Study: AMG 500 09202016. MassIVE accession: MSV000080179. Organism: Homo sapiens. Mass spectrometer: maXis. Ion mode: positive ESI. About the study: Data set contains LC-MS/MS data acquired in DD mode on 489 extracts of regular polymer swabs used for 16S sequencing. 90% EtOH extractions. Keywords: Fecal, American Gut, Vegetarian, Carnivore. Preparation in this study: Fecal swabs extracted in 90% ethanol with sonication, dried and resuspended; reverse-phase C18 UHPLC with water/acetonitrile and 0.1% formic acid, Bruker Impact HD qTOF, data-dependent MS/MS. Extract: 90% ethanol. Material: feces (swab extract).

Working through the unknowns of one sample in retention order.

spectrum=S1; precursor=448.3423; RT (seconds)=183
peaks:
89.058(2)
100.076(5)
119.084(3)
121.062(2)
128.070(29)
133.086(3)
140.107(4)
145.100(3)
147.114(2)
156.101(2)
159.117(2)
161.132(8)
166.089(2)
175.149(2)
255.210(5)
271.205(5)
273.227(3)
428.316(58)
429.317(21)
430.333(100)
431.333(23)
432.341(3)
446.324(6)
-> The ion is C27H46NO4+.

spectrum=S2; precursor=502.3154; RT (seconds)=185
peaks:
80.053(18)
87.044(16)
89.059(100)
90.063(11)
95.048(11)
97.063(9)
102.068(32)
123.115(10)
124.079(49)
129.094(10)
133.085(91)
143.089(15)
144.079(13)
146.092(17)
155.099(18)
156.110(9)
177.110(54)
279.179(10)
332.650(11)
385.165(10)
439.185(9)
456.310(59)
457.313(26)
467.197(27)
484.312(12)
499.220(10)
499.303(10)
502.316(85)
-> Ion C29H44NO6+, likely [M+H]+ of C29H43NO6; structure open. A better scan would help confirm this. Estimated probability 0.70.
Peak assignments: 87.044 C4H7O2+; 95.048 C6H7O+; 279.179 C13H27O6+; 456.310 C28H42NO4+ loss of CH2O2; 502.316 C29H44NO6+ precursor

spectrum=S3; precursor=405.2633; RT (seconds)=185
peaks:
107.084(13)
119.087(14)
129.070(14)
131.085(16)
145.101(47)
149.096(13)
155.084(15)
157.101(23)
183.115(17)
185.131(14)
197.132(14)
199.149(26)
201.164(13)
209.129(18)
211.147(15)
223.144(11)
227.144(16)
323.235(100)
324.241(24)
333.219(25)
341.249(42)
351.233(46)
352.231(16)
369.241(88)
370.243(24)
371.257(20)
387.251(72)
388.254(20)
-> Ion C24H37O5+, likely [M+H]+ of C24H36O5; structure open. Class: Steroids and steroid derivatives. Estimated probability 0.82.
Possible structures for C24H36O5 [M+H]+ (probability): 7beta-hydroxy-3,12-dioxo-5beta-cholan-24-oate, CC(CCC(=O)O)C1CCC2C3C(O)CC4CC(=O)CCC4(C)C3CC(=O)C12C (15%); 3alpha-Hydroxy-11,12-dioxo-5beta-cholan-24-oic Acid, CC(CCC(=O)O)C1CCC2C3CCC4CC(O)CCC4(C)C3C(=O)C(=O)C12C (5%); none of these (80%)
Peak assignments: 129.070 C10H9+; 131.085 C10H11+; 145.101 C11H13+; 149.096 C10H13O+; 157.101 C12H13+; 185.131 C14H17+; 197.132 C15H17+; 211.147 C16H19+; 323.235 C23H31O+ loss of CH6O4; 333.219 C24H29O+ loss of H8O4; 369.241 C24H33O3+ loss of 2 H2O; 387.251 C24H35O4+ loss of H2O

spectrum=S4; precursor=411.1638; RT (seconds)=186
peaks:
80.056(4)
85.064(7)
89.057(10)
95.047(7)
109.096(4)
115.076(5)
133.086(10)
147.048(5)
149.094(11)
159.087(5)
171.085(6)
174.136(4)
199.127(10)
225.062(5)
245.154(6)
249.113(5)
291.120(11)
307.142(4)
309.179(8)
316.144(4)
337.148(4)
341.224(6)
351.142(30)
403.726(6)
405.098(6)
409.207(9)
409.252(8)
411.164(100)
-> Neutral losses: C2H4O2 to 351.142.

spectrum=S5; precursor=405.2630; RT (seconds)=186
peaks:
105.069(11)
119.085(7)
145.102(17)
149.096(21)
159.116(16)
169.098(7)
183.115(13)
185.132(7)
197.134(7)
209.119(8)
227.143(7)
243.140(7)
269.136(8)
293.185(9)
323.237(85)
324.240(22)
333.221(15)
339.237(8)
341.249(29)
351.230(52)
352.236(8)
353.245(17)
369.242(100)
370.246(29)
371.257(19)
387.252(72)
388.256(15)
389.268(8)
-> Ion C24H37O5+, likely [M+H]+ of C24H36O5; structure open. Class: Steroids and steroid derivatives. Estimated probability 0.94.
Possible structures for C24H36O5 [M+H]+ (probability): 7beta-hydroxy-3,12-dioxo-5beta-cholan-24-oate, CC(CCC(=O)O)C1CCC2C3C(O)CC4CC(=O)CCC4(C)C3CC(=O)C12C (19%); 3alpha-Hydroxy-1,7-dioxo-5beta-cholan-24-oic Acid, CC(CCC(=O)O)C1CCC2C3C(=O)CC4CC(O)CC(=O)C4(C)C3CCC12C (5%); 6,7-diketolithocholic acid, CC(CCC(=O)O)C1CCC2C3C(=O)C(=O)C4CC(O)CCC4(C)C3CCC12C (5%); 2beta,3beta-Dihydroxy-6-oxo-5alpha-chol-7-en-24-oic acid, CC(CCC(=O)O)C1CCC2C3=CC(=O)C4CC(O)C(O)CC4(C)C3CCC21C (3%); none of these (68%)
Peak assignments: 105.069 C8H9+; 119.085 C9H11+; 149.096 C10H13O+; 159.116 C12H15+; 183.115 C14H15+; 185.132 C14H17+; 227.143 C16H19O+; 333.221 C24H29O+ loss of H8O4; 351.230 C24H31O2+ loss of 3 H2O; 369.242 C24H33O3+ loss of 2 H2O; 387.252 C24H35O4+ loss of H2O

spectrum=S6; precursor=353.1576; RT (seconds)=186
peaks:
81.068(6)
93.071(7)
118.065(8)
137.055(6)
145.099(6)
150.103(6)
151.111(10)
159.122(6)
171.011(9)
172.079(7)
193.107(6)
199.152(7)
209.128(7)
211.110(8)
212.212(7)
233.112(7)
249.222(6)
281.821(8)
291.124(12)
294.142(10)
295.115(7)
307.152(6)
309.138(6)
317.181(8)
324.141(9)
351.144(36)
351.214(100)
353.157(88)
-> Tentative composition C16H26NaO7+. A better scan would help confirm this.

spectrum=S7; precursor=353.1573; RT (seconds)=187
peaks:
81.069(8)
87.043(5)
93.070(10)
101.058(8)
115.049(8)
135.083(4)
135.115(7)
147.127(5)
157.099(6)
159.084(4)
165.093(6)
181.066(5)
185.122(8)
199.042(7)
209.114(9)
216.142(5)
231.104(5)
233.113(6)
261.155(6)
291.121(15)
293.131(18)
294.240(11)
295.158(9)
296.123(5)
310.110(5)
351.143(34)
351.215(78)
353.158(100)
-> Tentative composition C16H26NaO7+. A better scan would help confirm this.

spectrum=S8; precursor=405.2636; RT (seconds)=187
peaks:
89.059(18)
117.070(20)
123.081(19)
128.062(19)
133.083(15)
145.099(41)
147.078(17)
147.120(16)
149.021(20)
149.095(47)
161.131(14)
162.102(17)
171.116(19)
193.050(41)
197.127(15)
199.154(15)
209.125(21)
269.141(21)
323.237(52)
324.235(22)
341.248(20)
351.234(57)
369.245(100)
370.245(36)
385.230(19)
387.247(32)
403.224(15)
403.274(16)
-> Ion C24H37O5+, likely [M+H]+ of C24H36O5; structure open.

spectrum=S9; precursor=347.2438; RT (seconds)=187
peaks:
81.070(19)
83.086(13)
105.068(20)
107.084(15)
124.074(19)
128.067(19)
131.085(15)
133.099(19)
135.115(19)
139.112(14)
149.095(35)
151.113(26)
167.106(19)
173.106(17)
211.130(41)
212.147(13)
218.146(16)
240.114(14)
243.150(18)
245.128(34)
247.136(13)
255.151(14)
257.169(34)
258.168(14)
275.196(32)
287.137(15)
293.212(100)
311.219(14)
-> Tentative composition C18H35O6+. A better scan would help confirm this. Some main peaks are unassigned, so the spectrum may be mixed.

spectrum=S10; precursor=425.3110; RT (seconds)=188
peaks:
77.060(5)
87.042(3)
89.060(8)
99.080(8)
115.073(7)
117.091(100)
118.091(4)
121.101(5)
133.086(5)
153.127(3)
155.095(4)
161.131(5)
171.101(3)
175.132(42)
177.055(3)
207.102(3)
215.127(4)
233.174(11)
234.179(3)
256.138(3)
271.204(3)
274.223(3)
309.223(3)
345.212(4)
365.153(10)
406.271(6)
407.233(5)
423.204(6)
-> [M+H]+ of C21H44O8; best candidate, uncertain: PPG (7), CC(O)COC(C)COC(C)COC(C)COC(C)COC(C)COC(C)CO. Class: Organooxygen compounds. Estimated probability 0.64.
Possible structures for C21H44O8 [M+H]+ (probability): PPG (7), CC(O)COC(C)COC(C)COC(C)COC(C)COC(C)COC(C)CO (64%); CC(O)COCC(C)OCC(C)OCC(C)OCC(C)OCC(C)OCC(C)O (7%); OCCCOCCCOCCCOCCCOCCCOCCCOCCCO (6%); none of these (23%)
Peak assignments: 77.060 C3H9O2+; 89.060 C4H9O2+; 99.080 C6H11O+; 117.091 C6H13O2+; 121.101 C9H13+; 133.086 C6H13O3+; 161.131 C12H17+; 175.132 C9H19O3+; 233.174 C12H25O4+

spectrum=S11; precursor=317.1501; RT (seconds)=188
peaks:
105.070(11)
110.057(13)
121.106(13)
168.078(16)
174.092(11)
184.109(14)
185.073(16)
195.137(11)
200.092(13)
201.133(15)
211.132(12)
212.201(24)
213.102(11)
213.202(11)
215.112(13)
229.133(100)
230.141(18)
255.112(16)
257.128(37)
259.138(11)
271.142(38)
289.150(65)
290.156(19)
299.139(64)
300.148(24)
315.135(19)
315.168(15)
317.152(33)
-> Tentative composition C17H21N2O4+.

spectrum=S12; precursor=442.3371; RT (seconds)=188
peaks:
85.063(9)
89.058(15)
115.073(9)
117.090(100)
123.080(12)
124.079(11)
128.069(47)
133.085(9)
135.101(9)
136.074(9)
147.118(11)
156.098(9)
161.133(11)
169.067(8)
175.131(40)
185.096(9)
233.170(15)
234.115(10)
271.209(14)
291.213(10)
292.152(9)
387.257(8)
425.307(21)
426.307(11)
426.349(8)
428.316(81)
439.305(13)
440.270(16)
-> Likely PPG (7), CC(O)COC(C)COC(C)COC(C)COC(C)COC(C)COC(C)CO or a close isomer (C21H44O8, [M+NH4]+).

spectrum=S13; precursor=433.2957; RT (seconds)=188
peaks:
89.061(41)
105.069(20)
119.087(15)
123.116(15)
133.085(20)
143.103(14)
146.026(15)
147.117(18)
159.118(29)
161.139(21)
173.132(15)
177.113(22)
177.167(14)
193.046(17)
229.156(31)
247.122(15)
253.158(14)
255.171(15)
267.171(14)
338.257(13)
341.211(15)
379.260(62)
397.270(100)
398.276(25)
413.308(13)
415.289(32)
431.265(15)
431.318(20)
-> Tentative composition C26H41O5+.

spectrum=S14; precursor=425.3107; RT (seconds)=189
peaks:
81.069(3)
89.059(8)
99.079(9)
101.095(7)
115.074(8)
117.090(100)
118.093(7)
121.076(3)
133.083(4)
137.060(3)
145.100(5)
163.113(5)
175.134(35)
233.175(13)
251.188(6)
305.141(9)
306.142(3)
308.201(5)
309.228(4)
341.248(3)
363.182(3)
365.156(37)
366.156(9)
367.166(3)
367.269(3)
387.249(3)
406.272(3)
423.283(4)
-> [M+H]+ of C21H44O8, probably PPG (7), CC(O)COC(C)COC(C)COC(C)COC(C)COC(C)COC(C)CO. A better scan would help confirm this. Estimated probability 0.73.
Possible structures for C21H44O8 [M+H]+ (probability): PPG (7), CC(O)COC(C)COC(C)COC(C)COC(C)COC(C)COC(C)CO (73%); none of these (27%)
Peak assignments: 89.059 C4H9O2+ (piece *COC(C)CO); 99.079 C6H11O+; 115.074 C6H11O2+; 117.090 C6H13O2+; 145.100 C11H13+; 233.175 C12H25O4+

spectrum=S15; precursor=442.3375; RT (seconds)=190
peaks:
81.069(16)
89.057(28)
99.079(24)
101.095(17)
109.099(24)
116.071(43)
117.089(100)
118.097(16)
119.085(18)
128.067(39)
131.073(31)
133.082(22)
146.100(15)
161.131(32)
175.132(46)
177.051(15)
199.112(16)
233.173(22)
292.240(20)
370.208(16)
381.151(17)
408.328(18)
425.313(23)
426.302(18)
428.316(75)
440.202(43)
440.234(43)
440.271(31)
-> Tentative composition C21H48NO8+. Some main peaks are unassigned, so the spectrum may be mixed.

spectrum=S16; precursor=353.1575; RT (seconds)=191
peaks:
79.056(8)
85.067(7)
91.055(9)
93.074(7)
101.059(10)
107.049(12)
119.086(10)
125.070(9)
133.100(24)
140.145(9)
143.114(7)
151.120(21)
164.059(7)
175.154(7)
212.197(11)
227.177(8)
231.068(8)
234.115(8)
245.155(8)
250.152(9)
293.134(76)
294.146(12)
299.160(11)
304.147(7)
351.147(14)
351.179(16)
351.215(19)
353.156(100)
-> Ion C16H26NaO7+, likely [M+Na]+ of C16H26O7; structure open. A better scan would help confirm this. Estimated probability 0.92.
Peak assignments: 91.055 C7H7+; 101.059 C5H9O2+; 107.049 C7H7O+; 133.100 C10H13+; 293.134 C14H22NaO5+ loss of C2H4O2; 294.146 C16H22O5+•; 353.156 C16H26NaO7+ precursor

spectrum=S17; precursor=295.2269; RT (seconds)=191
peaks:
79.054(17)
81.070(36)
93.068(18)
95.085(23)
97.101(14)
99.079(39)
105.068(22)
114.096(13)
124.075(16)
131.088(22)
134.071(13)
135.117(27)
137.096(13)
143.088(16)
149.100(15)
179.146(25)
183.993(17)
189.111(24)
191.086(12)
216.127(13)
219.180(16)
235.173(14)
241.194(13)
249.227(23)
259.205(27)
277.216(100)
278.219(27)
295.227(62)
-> The ion is C18H31O3+. Some main peaks are unassigned, so the spectrum may be mixed.

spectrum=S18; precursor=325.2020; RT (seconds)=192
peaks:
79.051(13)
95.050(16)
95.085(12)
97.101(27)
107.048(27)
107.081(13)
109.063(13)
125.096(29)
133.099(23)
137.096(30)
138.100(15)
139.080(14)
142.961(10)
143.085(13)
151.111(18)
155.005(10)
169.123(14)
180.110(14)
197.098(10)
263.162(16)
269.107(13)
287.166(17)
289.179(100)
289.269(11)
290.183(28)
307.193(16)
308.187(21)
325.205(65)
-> Neutral losses: 2 H2O to 289.179. Low-mass fragments fit 151.111 C10H15O+, 137.096 C9H13O+, 125.096 C8H13O+, 107.081 C3H11N2O2+, 107.048 C7H7O+, 97.101 C7H13+, 95.085 C7H11+.

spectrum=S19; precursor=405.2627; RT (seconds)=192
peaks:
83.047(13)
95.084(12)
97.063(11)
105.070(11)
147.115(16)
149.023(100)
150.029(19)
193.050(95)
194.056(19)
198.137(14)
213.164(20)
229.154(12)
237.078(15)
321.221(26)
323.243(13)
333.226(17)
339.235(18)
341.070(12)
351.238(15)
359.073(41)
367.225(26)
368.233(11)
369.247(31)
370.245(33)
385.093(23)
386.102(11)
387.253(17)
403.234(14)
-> Tentative composition C24H37O5+.
